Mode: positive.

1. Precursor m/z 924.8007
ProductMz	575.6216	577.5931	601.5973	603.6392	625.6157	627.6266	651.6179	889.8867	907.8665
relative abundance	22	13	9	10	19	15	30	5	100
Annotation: Composition C59H106NO6+; not identified further. This scan alone may not settle the call. Eluted at 27.5 min.

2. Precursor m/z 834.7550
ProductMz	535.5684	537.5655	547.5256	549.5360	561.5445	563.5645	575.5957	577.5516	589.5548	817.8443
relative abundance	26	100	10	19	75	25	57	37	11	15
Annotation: Ion formula probably C52H100NO6+. Eluted at 27.6 min.

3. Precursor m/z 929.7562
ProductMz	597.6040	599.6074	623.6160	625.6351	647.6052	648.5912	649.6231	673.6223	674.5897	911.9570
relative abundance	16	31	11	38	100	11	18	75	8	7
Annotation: Composition C59H102NaO6+; not identified further. This scan alone may not settle the call. Eluted at 27.6 min.

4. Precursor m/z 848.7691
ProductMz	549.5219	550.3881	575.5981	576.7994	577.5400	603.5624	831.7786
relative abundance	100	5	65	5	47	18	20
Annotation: Composition C53H102NO6+; not identified further. This scan alone may not settle the call. Eluted at 27.6 min.

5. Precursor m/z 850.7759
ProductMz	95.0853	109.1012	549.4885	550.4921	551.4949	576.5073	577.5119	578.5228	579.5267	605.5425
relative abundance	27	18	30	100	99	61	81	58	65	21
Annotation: Composition C53H102NO6+; not identified further. The selected precursor is its M+2 isotope peak. Eluted at 27.7 min.

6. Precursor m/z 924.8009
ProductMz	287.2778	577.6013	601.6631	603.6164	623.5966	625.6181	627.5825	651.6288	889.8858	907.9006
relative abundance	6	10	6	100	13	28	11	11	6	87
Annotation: Ion formula probably C59H106NO6+. Eluted at 27.7 min.

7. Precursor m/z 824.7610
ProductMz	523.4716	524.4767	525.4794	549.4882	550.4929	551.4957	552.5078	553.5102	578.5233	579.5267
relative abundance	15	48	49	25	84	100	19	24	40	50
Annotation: Ion formula probably C51H100NO6+. The selected precursor is its M+2 isotope peak. Eluted at 27.7 min.

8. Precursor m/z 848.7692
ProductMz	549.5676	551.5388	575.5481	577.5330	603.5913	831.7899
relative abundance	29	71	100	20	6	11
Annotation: Composition C53H102NO6+; not identified further. This scan alone may not settle the call. Eluted at 27.8 min.

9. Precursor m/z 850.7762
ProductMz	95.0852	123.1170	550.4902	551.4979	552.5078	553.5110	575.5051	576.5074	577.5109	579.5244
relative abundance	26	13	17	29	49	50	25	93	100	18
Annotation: Composition C53H102NO6+; not identified further. The selected precursor is its M+2 isotope peak. Eluted at 27.8 min.

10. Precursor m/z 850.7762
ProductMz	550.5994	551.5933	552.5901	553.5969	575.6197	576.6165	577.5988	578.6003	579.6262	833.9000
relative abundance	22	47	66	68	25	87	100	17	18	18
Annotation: Ion formula probably C53H102NO6+. The selected precursor is its M+2 isotope peak. Eluted at 27.8 min.

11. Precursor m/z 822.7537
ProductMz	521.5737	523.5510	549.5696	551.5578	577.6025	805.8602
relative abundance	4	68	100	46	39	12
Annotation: Composition C51H100NO6+; not identified further. This scan alone may not settle the call. Eluted at 27.8 min.

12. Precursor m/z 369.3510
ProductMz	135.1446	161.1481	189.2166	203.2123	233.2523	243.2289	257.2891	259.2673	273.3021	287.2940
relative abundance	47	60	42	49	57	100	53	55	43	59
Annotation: Ion formula probably C27H45+. This scan alone may not settle the call. Some main peaks are unassigned, so the spectrum may be mixed. Eluted at 27.9 min.

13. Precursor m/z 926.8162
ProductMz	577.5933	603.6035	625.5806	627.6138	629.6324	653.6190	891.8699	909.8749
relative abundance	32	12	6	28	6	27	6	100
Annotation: Composition C59H108NO6+; not identified further. This scan alone may not settle the call. Some main peaks are unassigned, so the spectrum may be mixed. Eluted at 27.9 min.

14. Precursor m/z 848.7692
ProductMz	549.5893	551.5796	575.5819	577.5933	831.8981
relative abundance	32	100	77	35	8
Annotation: Composition C53H102NO6+; not identified further. This scan alone may not settle the call. Eluted at 27.9 min.

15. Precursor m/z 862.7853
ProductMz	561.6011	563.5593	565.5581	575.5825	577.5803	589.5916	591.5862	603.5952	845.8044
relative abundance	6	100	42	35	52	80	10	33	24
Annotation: Composition C54H104NO6+; not identified further. Class: Glycerolipids. This scan alone may not settle the call. Eluted at 28.0 min.
Assigned peaks: 565.5581 C37H73O3+ | 589.5916 C40H77O2+

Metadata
Acquired on: LTQ Velos ETD
Study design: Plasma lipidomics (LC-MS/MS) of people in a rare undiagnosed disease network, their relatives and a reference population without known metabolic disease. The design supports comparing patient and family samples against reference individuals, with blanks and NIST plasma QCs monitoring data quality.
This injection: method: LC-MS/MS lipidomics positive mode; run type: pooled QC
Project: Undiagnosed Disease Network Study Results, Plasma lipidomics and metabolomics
